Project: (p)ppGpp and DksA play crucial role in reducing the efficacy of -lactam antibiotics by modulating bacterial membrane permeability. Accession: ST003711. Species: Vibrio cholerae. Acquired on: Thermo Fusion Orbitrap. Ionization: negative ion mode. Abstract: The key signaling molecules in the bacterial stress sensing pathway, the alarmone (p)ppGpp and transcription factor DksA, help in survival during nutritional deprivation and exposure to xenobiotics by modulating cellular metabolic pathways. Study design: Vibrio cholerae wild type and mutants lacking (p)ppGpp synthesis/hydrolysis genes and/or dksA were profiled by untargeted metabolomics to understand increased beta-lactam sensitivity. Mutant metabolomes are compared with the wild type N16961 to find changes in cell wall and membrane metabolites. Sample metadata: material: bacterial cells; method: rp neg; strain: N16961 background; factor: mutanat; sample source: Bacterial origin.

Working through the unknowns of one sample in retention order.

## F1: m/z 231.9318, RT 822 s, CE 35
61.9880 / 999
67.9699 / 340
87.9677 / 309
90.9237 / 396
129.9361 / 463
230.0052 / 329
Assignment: Reads as inorganic or metal-containing ion. (p = 0.65)

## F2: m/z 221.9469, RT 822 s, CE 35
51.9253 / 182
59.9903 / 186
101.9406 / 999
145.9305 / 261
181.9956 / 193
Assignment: Reads as inorganic or metal-containing ion. (p = 0.65)

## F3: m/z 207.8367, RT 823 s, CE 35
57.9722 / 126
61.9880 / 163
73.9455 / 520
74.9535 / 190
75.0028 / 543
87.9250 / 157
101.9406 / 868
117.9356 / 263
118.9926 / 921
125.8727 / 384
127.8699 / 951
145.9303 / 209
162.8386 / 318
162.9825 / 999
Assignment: Reads as inorganic or metal-containing ion. (p = 0.80) The spectrum may be mixed.

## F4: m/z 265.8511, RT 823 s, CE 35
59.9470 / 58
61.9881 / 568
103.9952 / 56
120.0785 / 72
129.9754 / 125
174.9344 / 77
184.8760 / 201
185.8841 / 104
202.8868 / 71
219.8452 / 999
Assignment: Reads as inorganic or metal-containing ion. (p = 0.80)

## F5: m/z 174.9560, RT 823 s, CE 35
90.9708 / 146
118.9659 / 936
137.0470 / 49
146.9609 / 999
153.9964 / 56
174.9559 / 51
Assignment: Probably not a sample metabolite as such: calcium adduct ion, CaC3H3O6-. (p = 0.89)

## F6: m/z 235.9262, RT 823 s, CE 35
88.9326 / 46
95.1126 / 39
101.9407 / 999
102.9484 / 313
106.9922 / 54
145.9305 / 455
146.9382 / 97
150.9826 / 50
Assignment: Reads as inorganic or metal-containing ion. (p = 0.80)

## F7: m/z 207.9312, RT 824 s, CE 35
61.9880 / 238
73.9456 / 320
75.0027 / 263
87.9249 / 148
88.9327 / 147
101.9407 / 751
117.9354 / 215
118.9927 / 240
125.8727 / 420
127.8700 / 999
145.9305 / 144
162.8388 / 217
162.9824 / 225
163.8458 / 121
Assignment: Reads as inorganic or metal-containing ion. (p = 0.80)

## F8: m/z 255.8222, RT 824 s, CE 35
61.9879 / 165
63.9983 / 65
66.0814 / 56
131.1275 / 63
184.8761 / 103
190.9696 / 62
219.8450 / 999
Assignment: Reads as inorganic or metal-containing ion. This scan alone may not settle the call. (p = 0.78)

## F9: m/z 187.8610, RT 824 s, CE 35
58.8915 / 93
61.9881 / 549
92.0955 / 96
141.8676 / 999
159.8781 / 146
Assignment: Reads as inorganic or metal-containing ion. (p = 0.80)

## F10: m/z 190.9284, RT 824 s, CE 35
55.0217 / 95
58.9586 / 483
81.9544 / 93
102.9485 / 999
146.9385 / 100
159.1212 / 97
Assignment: Reads as inorganic or metal-containing ion. (p = 0.80)

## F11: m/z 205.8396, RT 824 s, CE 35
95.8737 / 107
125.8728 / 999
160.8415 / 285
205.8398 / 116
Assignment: Reads as inorganic or metal-containing ion. This scan alone may not settle the call. (p = 0.78)

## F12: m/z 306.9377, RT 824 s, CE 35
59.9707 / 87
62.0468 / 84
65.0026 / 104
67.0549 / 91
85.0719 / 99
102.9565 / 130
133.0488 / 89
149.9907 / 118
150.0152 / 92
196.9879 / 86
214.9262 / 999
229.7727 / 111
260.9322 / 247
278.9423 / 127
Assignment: Reads as inorganic or metal-containing ion. (p = 0.80)

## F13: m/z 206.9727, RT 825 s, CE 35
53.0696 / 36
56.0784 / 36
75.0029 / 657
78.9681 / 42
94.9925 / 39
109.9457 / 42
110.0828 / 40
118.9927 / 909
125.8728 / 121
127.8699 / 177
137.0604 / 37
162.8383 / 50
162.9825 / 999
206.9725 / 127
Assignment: Reads as inorganic or metal-containing ion. This scan alone may not settle the call. (p = 0.78)

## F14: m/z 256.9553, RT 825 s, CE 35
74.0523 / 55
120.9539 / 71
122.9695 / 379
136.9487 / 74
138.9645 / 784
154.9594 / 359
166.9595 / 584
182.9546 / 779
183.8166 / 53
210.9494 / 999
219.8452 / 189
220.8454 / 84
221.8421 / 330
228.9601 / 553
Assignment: Reads as inorganic or metal-containing ion. (p = 0.80)

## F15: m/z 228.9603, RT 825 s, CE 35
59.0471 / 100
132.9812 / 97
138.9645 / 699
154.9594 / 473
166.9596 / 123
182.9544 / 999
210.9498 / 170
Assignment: Reads as inorganic or metal-containing ion. (p = 0.80)
